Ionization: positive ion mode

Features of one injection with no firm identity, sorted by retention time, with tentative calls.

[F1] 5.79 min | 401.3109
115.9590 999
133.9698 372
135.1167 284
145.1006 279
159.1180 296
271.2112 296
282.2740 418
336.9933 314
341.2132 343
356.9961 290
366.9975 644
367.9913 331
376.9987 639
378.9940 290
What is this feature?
Fragments with one fitting formula: 145.1006 C11H13+, 135.1167 C10H15+. Formula: undetermined. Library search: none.

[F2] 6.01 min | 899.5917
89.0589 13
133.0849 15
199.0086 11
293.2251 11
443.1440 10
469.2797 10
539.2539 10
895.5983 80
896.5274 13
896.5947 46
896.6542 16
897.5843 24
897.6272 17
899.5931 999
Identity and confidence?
Tentative composition C43H88NaO17+. This ion alone may not settle the call.

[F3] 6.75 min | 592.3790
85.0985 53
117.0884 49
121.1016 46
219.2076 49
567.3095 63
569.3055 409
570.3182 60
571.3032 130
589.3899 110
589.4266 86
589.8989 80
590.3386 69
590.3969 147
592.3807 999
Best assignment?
Fragments with one fitting formula: 121.1016 C9H13+. Formula: undetermined. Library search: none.
